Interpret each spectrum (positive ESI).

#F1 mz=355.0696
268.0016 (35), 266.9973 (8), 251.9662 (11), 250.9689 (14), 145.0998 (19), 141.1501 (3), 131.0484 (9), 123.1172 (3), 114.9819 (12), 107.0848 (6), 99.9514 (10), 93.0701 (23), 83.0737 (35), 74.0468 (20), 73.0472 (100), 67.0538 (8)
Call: Reads as siloxane background ion. A better scan would help confirm this. Observed at 823 s.

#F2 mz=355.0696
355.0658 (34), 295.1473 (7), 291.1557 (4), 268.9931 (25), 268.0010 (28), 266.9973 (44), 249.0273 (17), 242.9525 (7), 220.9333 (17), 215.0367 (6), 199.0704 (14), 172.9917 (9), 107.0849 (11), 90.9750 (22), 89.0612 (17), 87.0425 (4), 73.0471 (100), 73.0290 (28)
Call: Reads as siloxane background ion. A better scan would help confirm this. Observed at 823 s.

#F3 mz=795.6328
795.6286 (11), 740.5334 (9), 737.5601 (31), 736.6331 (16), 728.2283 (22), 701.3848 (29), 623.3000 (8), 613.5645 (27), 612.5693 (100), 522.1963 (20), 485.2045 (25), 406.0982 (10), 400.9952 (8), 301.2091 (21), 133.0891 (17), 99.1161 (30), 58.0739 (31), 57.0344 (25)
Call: Likely the lipid SM 39:1;O2 (C44H89N2O6P, [M+Na]+). Another ion of the same compound would help confirm this. Observed at 826 s.
Peak formulas, by exact mass: 57.0344 C3H5O+; 99.1161 C7H15+; 736.6331 C43H88NNaO4P+ (loss of CHNO2); 737.5601 C40H79N2NaO6P+ (loss of C4H10); 795.6286 C44H89N2NaO6P+ (precursor)

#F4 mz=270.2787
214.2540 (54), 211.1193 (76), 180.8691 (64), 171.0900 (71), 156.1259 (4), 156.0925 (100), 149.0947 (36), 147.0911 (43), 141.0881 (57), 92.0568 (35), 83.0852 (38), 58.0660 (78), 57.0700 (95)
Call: Small ions: 83.0852 C6H11+, 58.0660 C3H8N+, 57.0700 C4H9+. Observed at 829 s.

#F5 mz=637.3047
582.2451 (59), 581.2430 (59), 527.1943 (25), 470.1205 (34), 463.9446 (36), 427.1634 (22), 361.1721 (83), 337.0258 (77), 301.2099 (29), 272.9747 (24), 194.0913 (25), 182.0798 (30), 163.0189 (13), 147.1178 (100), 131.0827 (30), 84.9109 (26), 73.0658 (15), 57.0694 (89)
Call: Tentatively CC(C)c1c(C(=O)Nc2ccccc2)c(-c2ccccc2)c(-c2ccc(F)cc2)n1CCC(O)CC(O)CC(=O)OC(C)(C)C (C37H43FN2O5, [M+Na]+). A better scan would help confirm this. Observed at 827 s.
Peak formulas, by exact mass: 57.0694 C4H9+; 147.1178 C8H16FO+; 163.0189 C9H4FO2+; 182.0798 C9H12NO3+; 581.2430 C33H35FN2NaO5+ (loss of C4H8)
Chance of each structure for C37H43FN2O5 [M+Na]+: 66% CC(C)c1c(C(=O)Nc2ccccc2)c(-c2ccccc2)c(-c2ccc(F)cc2)n1CCC(O)CC(O)CC(=O)OC(C)(C)C; 34% something else

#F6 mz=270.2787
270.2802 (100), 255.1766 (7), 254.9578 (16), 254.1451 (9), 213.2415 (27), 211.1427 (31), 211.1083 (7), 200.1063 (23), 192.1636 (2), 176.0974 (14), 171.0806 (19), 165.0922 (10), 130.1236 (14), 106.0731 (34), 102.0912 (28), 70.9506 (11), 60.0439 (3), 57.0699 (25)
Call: Tentative composition C17H36NO+. A better scan would help confirm this. Some main peaks are unassigned, so the spectrum may be mixed. Observed at 822 s.

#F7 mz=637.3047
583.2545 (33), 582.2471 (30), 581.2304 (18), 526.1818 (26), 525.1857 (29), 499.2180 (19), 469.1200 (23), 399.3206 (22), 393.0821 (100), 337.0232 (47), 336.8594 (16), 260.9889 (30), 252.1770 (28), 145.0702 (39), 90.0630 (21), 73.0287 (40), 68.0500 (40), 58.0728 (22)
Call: Tentatively CC(C)c1c(C(=O)Nc2ccccc2)c(-c2ccccc2)c(-c2ccc(F)cc2)n1CCC(O)CC(O)CC(=O)OC(C)(C)C (C37H43FN2O5, [M+Na]+). A better scan would help confirm this. Observed at 823 s.
Peak formulas, by exact mass: 68.0500 C4H6N+; 73.0287 C3H5O2+; 252.1770 C15H23FNO+; 393.0821 C22H14N2NaO4+; 582.2471 C33H36FN2NaO5+•; 583.2545 C33H37FN2NaO5+ (loss of C4H6)
Chance of each structure for C37H43FN2O5 [M+Na]+: 66% CC(C)c1c(C(=O)Nc2ccccc2)c(-c2ccccc2)c(-c2ccc(F)cc2)n1CCC(O)CC(O)CC(=O)OC(C)(C)C; 34% something else

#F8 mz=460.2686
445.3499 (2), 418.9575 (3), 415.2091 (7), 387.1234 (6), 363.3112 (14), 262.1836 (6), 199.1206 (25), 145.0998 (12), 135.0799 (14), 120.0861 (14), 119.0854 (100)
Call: Tentative composition C26H38NO6+. A better scan would help confirm this. Observed at 820 s.
Peak formulas, by exact mass: 119.0854 C9H11+; 135.0799 C9H11O+; 415.2091 C24H31O6+ (loss of C2H7N)

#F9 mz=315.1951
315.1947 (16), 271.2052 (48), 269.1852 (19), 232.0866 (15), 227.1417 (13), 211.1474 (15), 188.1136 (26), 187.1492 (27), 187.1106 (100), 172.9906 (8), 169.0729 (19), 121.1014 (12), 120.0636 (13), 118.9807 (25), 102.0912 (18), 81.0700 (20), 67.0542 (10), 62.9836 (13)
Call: Likely CC(C)c1ccc2c(c1)C(=O)CC1C(C)(C(=O)O)CCCC21C or a close isomer (C20H26O3, [M+H]+). Likely class: Prenol lipids. Observed at 823 s.
Peak formulas, by exact mass: 67.0542 C5H7+; 81.0700 C6H9+; 121.1014 C9H13+ (loss of C11H14O3); 187.1106 C13H15O+ (loss of C7H12O2); 211.1474 C16H19+ (loss of C4H8O3); 227.1417 C16H19O+ (loss of C4H8O2); 271.2052 C19H27O+ (loss of CO2); 315.1947 C20H27O3+ (precursor)
Chance of each structure for C20H26O3 [M+H]+: 43% CC(C)c1ccc2c(c1)C(=O)CC1C(C)(C(=O)O)CCCC21C; 10% CC(C)c1ccc2c(c1)C(=O)CC1C(C)(OC=O)CCCC21C; 47% something else

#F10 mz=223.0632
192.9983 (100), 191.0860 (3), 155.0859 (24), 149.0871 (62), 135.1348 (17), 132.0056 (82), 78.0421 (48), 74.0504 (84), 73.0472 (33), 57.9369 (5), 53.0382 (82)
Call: Small ions: 53.0382 C4H5+. Observed at 822 s.

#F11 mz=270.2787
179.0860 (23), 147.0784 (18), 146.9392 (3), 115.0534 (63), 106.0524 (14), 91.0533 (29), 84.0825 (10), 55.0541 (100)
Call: Tentative composition C17H36NO+. Observed at 822 s.

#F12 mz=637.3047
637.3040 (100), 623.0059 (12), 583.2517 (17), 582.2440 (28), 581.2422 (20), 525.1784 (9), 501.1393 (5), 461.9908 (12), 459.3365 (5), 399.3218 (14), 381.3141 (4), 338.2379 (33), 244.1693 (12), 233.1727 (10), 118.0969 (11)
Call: Tentative composition C23H46N6NaO13+. A better scan would help confirm this. Observed at 827 s.
Peak formulas, by exact mass: 118.0969 C4H12N3O+; 244.1693 C16H22NO+; 338.2379 C13H32N5O5+; 525.1784 C15H30N6NaO13+ (loss of C8H16); 583.2517 C19H40N6NaO13+ (loss of C4H6); 637.3040 C23H46N6NaO13+ (precursor)

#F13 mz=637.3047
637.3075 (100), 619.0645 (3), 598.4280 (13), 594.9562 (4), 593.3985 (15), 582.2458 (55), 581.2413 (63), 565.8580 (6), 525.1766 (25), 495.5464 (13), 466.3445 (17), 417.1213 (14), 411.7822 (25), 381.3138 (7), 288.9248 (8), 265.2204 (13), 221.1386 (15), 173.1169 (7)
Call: [M+Na]+ of C37H43FN2O5, probably CC(C)c1c(C(=O)Nc2ccccc2)c(-c2ccccc2)c(-c2ccc(F)cc2)n1CCC(O)CC(O)CC(=O)OC(C)(C)C. Observed at 823 s.
Peak formulas, by exact mass: 173.1169 C9H17O3+; 265.2204 C17H28FN+•; 525.1766 C29H27FN2NaO5+ (loss of C8H16); 581.2413 C33H35FN2NaO5+ (loss of C4H8); 582.2458 C33H36FN2NaO5+•; 637.3075 C37H43FN2NaO5+ (precursor)
Chance of each structure for C37H43FN2O5 [M+Na]+: 72% CC(C)c1c(C(=O)Nc2ccccc2)c(-c2ccccc2)c(-c2ccc(F)cc2)n1CCC(O)CC(O)CC(=O)OC(C)(C)C; 28% something else

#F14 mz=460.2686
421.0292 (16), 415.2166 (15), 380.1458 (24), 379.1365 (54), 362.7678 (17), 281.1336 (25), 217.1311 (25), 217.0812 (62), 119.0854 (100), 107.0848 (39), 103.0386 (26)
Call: Tentative composition C26H38NO6+. A better scan would help confirm this. Some main peaks are unassigned, so the spectrum may be mixed. Observed at 828 s.

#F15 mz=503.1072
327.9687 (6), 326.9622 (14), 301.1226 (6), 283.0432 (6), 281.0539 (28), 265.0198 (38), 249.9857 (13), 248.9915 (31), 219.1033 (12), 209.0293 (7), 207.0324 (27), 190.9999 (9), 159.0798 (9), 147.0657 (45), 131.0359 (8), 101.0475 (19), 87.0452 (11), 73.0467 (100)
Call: Reads as siloxane background ion. Observed at 821 s.

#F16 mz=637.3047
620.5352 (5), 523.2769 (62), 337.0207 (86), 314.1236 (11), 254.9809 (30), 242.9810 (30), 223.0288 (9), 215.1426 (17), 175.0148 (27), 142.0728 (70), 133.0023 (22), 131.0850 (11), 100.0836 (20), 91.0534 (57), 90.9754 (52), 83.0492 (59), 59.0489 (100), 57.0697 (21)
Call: Tentatively CC(C)c1c(C(=O)Nc2ccccc2)c(-c2ccccc2)c(-c2ccc(F)cc2)n1CCC(O)CC(O)CC(=O)OC(C)(C)C (C37H43FN2O5, [M+Na]+). A better scan would help confirm this. Observed at 823 s.
Peak formulas, by exact mass: 57.0697 C4H9+; 59.0489 C3H7O+; 83.0492 C5H7O+; 91.0534 C7H7+; 131.0850 C10H11+; 523.2769 C34H36FN2O2+ (loss of C3H7NaO3)
Chance of each structure for C37H43FN2O5 [M+Na]+: 66% CC(C)c1c(C(=O)Nc2ccccc2)c(-c2ccccc2)c(-c2ccc(F)cc2)n1CCC(O)CC(O)CC(=O)OC(C)(C)C; 34% something else

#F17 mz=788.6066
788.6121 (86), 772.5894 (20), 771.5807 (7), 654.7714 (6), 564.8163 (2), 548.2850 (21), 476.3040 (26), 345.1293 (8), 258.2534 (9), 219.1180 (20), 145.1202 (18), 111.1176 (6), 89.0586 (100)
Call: Tentative composition C40H86NO13+. A better scan would help confirm this. Observed at 828 s.

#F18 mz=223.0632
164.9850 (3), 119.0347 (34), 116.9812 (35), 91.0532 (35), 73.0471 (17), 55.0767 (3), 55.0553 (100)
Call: Tentative composition C9H19S3+. Observed at 822 s.

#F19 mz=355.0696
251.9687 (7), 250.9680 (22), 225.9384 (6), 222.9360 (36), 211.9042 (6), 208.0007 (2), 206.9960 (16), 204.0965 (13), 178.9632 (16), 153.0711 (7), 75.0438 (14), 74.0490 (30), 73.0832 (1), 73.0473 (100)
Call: Reads as siloxane background ion. Observed at 820 s.

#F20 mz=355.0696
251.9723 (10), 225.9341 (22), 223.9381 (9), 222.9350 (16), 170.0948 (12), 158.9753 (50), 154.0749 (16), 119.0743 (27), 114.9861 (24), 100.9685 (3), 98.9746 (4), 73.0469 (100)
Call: Reads as siloxane background ion. A better scan would help confirm this. Observed at 823 s.

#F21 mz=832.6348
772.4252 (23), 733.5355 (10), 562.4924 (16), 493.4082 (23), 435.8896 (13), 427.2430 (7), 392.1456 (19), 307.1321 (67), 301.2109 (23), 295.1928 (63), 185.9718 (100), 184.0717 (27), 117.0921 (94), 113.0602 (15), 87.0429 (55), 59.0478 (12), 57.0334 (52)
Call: Tentative composition C42H90NO14+. A better scan would help confirm this. Observed at 822 s.

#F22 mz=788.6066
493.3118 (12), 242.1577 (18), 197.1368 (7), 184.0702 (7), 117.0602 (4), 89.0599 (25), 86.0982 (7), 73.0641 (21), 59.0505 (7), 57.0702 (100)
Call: Tentative composition C40H86NO13+. Observed at 828 s.
Peak formulas, by exact mass: 57.0702 C4H9+; 73.0641 C4H9O+; 89.0599 C4H9O2+
Chance of each structure for C40H82O13 [M+NH4]+: 43% CCCCCCCCCCCCCCCCOCCOCCOCCOCCOCCOCCOCCOCCOCCOCCOCCOCCO; 3% CCCCCCCCCCCCC(CC)COCCOCCOCCOCCOCCOCCOCCOCCOCCOCCOCCOCCO; 3% CCCCCCCCCCCCOCCOCCOCCOCCOCCOCCOCCOCCOCCOCCOCCOCCOCCCC; 51% something else

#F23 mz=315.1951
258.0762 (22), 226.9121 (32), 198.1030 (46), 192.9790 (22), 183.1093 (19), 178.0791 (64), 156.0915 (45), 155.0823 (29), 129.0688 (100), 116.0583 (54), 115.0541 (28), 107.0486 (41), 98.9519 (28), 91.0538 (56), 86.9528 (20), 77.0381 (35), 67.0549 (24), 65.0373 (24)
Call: Tentative composition C20H27O3+. Observed at 825 s.

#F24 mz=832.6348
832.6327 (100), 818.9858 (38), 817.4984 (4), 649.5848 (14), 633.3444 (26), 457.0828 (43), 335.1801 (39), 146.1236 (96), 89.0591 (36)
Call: Tentative composition C42H90NO14+. A better scan would help confirm this. Observed at 822 s.

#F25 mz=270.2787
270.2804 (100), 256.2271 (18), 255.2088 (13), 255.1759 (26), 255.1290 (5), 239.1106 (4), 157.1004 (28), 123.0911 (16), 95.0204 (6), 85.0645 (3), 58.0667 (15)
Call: Not annotated. Observed at 829 s.

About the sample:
Instrument: 6545 Q-TOF LC/MS
Run type: blank
Title: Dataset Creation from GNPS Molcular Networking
